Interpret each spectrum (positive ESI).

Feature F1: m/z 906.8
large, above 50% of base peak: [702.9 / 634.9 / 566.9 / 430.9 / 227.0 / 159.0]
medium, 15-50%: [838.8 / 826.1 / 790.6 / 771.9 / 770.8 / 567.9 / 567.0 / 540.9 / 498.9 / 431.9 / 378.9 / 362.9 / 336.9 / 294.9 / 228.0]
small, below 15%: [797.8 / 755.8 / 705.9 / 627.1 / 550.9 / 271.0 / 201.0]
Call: Reads as salt cluster ion (C13H13O26Na14+). This scan alone may not settle the call. (p = 0.86). Elutes at 789 s.

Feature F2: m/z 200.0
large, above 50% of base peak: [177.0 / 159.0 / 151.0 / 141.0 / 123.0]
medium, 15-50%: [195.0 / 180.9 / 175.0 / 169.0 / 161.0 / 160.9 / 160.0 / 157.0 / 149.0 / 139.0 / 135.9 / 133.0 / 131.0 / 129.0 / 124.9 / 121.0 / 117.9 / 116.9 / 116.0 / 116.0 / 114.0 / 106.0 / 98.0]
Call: Likely inorganic or metal-containing ion. This scan alone may not settle the call. (p = 0.67). Elutes at 808 s.

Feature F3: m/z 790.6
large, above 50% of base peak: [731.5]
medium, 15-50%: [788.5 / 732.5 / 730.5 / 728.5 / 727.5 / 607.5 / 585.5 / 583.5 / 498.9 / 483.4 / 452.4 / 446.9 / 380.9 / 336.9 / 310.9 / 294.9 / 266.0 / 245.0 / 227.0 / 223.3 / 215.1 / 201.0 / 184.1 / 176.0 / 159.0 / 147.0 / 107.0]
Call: Best ion formula, uncertain: C44H82NNaO7P+. This ion alone may not settle the call. Elutes at 591 s.

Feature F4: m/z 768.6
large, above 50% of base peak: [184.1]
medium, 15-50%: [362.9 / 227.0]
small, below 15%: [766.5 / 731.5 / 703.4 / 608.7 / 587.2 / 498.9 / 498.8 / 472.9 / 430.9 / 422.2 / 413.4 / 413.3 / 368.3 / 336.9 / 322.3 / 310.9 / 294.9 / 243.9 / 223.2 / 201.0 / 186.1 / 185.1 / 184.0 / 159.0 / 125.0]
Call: Likely the lipid PC O-36:4 (C44H82NO7P, [M+H]+). (p = 0.74). Elutes at 591 s.

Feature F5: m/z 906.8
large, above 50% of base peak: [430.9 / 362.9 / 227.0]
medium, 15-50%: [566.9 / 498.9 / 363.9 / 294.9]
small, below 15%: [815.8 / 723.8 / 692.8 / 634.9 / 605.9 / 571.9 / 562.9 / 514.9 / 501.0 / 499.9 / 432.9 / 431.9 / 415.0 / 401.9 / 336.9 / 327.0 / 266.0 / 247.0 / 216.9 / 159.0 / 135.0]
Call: Reads as salt cluster ion (C13H13O26Na14+). This scan alone may not settle the call. (p = 0.83). Elutes at 725 s.

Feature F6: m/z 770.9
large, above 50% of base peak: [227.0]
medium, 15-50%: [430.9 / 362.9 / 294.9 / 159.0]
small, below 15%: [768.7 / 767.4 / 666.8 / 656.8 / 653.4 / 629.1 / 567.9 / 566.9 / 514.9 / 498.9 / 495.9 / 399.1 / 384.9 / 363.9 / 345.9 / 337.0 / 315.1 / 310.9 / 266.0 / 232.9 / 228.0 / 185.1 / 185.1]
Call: Reads as salt cluster ion (C11H7O18F6Na10+). This scan alone may not settle the call. (p = 0.70). Elutes at 680 s.

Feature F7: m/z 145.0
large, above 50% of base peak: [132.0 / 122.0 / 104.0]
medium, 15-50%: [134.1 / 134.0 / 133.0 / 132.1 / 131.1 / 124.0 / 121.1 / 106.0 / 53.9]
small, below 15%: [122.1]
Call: Likely inorganic or metal-containing ion. (p = 0.80). Elutes at 721 s.

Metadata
Species: Acropora yongei
Acquired on: maXis
Preparation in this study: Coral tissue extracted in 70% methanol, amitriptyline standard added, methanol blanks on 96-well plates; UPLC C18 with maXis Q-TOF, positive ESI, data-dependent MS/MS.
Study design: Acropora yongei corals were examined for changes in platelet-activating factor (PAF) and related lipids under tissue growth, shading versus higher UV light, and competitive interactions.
Material: coral tissue extract
Method: C18 UPLC, positive ESI, maXis Q-TOF
Extract: 70% methanol
Title: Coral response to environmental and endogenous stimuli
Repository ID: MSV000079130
